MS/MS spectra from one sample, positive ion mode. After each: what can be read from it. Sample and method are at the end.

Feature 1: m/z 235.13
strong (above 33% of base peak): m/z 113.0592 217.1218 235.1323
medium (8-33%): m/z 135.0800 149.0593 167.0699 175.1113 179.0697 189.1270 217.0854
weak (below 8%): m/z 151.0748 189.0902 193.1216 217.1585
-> Low-mass fragments fit 113.0592 C6H9O2+. RT = 3.7 min

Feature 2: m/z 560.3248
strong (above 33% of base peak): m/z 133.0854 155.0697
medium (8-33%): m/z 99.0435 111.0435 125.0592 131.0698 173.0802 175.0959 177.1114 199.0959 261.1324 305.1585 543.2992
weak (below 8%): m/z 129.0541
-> Low-mass fragments fit 155.0697 C8H11O3+, 133.0854 C6H13O3+, 131.0698 C6H11O3+, 129.0541 C6H9O3+, 125.0592 C7H9O2+, 111.0435 C6H7O2+, 99.0435 C5H7O2+. Possible markers: 133.0854 (polyethylene glycol unit). RT = 3.4 min

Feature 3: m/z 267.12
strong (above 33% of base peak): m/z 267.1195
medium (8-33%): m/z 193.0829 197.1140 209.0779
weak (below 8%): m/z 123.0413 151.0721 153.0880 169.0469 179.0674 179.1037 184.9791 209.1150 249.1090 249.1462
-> No annotation. RT = 3.9 min

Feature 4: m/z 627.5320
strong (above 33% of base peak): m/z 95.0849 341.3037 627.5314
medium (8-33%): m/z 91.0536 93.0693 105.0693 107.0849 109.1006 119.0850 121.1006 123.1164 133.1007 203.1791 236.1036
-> Low-mass fragments fit 133.1007 C10H13+, 123.1164 C9H15+, 121.1006 C9H13+, 119.0850 C9H11+, 109.1006 C8H13+, 107.0849 C8H11+, 105.0693 C8H9+, 95.0849 C7H11+, 93.0693 C7H9+, 91.0536 C7H7+. Possible markers: 91.0536 (benzyl or tropylium). RT = 3.6 min

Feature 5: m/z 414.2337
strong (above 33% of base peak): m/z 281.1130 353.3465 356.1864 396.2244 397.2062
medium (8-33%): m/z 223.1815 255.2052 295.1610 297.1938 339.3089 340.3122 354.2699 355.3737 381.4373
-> Unassigned. RT = 3.8 min

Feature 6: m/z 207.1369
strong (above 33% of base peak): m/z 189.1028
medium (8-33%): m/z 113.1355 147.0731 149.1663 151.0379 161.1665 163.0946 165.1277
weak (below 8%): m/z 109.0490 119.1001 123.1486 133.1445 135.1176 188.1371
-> Low-mass fragments fit 133.1445 C5H17N4+. RT = 3.5 min

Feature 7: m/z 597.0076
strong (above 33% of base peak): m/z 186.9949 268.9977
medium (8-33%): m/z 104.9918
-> Likely salt cluster ion: C14H21O14Na8+. Estimated probability 0.94. RT = 3.9 min

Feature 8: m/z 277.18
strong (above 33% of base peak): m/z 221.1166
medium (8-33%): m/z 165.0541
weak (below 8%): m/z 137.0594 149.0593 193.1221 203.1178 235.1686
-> No annotation. RT = 3.7 min

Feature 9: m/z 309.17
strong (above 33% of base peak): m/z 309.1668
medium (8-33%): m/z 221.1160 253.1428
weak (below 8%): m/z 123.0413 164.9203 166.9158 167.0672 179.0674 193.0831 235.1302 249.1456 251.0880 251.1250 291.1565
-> Unassigned. RT = 4.0 min

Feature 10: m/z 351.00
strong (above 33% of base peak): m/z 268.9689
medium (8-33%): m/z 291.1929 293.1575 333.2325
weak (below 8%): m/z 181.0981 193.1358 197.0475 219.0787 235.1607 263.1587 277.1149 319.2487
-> Likely salt cluster ion: C8H12O8Na5+. A better scan would help confirm this. Estimated probability 0.95. RT = 3.8 min

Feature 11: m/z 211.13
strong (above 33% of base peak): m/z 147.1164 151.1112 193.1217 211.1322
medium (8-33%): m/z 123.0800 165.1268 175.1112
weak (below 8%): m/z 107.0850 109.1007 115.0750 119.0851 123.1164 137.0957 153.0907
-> Low-mass fragments fit 137.0957 C9H13O+, 115.0750 C6H11O2+. RT = 3.3 min

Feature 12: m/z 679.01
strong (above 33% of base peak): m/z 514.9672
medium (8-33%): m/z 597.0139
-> Reads as inorganic or metal-containing ion. Estimated probability 0.80. RT = 3.9 min

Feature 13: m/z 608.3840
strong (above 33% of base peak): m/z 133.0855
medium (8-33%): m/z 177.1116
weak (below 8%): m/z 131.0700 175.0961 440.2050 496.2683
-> Low-mass fragments fit 133.0855 C6H13O3+, 131.0700 C6H11O3+. Possible markers: 133.0855 (polyethylene glycol unit). RT = 3.3 min

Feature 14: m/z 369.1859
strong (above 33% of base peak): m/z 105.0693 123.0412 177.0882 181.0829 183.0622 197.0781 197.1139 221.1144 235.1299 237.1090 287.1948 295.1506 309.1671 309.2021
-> Low-mass fragments fit 105.0693 C8H9+. RT = 3.8 min

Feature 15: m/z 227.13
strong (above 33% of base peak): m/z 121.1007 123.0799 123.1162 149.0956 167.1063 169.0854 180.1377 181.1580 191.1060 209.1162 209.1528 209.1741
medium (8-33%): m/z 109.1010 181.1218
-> Low-mass fragments fit 123.1162 C9H15+, 121.1007 C9H13+, 109.1010 C8H13+. RT = 4.2 min

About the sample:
Organism: Homo sapiens
Mass spectrometer: LTQ Orbitrap Velos
Study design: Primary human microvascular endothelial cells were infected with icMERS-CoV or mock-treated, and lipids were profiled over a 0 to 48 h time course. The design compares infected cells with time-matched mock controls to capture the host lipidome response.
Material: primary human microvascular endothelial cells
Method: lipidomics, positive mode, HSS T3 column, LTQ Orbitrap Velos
Extract: MPLEx chloroform phase (lipids)
Treatment: mock infection
Time: 12 h
Dataset: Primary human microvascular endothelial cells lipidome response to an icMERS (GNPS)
